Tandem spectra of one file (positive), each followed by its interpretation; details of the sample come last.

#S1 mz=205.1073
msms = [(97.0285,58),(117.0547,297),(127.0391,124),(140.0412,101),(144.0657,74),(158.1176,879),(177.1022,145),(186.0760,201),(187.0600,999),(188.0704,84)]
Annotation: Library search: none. No formula scored well. Fragments with one fitting formula: 144.0657 C6H10NO3+, 117.0547 C5H9O3+. RT = 75 s

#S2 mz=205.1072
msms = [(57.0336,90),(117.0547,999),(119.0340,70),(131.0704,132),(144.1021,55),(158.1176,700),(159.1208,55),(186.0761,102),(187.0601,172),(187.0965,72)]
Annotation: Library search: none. No formula scored well. Fragments with one fitting formula: 144.1021 C7H14NO2+, 131.0704 C6H11O3+, 119.0340 C4H7O4+, 117.0547 C5H9O3+, 57.0336 C3H5O+. RT = 98 s

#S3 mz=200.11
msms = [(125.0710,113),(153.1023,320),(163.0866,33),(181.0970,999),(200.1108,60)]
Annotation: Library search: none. No formula scored well. RT = 105 s

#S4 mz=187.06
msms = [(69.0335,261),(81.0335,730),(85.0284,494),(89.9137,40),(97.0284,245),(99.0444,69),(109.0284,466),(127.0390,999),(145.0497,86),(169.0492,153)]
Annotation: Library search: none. No formula scored well. Fragments with one fitting formula: 169.0492 C8H9O4+, 145.0497 C6H9O4+, 127.0390 C6H7O3+, 109.0284 C6H5O2+, 99.0444 C5H7O2+, 97.0284 C5H5O2+, 85.0284 C4H5O2+, 81.0335 C5H5O+, 69.0335 C4H5O+. RT = 146 s

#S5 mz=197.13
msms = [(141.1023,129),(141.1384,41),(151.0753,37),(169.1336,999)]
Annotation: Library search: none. No formula scored well. Fragments with one fitting formula: 169.1336 C9H17N2O+, 141.1023 C7H13N2O+. RT = 175 s

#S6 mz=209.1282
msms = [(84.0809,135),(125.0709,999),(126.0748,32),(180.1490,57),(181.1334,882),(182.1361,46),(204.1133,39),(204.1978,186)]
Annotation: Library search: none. No formula scored well. Fragments with one fitting formula: 125.0709 C6H9N2O+, 84.0809 C5H10N+. RT = 180 s

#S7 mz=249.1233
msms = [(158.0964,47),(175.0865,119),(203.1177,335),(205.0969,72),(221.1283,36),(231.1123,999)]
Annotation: Reads as calcium adduct ion (CaC9H23NO4+). (p = 0.50). RT = 271 s

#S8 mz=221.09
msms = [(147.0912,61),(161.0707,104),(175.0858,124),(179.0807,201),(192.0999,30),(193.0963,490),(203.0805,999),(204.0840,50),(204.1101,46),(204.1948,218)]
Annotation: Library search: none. No formula scored well. Fragments with one fitting formula: 147.0912 C9H11N2+. RT = 318 s

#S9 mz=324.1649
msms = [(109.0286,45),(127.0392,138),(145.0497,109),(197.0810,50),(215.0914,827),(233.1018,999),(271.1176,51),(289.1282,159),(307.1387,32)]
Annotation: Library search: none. No formula scored well. Fragments with one fitting formula: 145.0497 C6H9O4+, 127.0392 C6H7O3+. RT = 370 s

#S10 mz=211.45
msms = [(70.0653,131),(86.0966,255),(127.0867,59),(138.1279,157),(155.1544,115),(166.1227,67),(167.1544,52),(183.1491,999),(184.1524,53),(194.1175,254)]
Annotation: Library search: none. No formula scored well. RT = 382 s

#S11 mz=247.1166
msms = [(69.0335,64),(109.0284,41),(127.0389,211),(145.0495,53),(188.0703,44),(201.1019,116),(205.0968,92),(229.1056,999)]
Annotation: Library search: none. No formula scored well. Fragments with one fitting formula: 145.0495 C6H9O4+, 127.0389 C6H7O3+, 69.0335 C4H5O+. RT = 484 s

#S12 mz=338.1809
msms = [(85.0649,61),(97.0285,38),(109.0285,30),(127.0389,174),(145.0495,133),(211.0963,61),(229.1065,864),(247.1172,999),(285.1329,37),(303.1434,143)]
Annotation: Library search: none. No formula scored well. Fragments with one fitting formula: 145.0495 C6H9O4+, 127.0389 C6H7O3+, 85.0649 C5H9O+. RT = 489 s

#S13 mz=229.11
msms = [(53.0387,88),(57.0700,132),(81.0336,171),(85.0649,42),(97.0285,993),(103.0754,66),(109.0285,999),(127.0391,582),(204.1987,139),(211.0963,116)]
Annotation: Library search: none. No formula scored well. Fragments with one fitting formula: 81.0336 C5H5O+, 57.0700 C4H9+, 53.0387 C4H5+. RT = 495 s

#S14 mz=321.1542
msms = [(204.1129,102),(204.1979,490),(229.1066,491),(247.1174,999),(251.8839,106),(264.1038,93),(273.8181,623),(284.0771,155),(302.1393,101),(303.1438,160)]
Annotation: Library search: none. No formula scored well. RT = 511 s

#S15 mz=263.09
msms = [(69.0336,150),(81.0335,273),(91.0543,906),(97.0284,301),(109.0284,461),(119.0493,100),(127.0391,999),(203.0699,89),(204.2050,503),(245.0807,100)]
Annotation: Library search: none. No formula scored well. Fragments with one fitting formula: 127.0391 C6H7O3+, 109.0284 C6H5O2+, 97.0284 C5H5O2+, 91.0543 C7H7+, 81.0335 C5H5O+, 69.0336 C4H5O+. Often a marker: 91.0543 (benzyl or tropylium); isomers are possible. RT = 562 s

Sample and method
Organism listed for the study: Bacteria
Instrument: LTQ Orbitrap
Study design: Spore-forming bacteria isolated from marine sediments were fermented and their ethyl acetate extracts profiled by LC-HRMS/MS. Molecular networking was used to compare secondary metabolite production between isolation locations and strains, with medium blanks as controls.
Method: LTQ Orbitrap positive mode
Medium: ISP-2 broth with sea salt
Strain: isolate KP133
Material: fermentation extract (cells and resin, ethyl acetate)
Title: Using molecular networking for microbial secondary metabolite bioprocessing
Keywords: Actinomycetes, Bacillus
Accession: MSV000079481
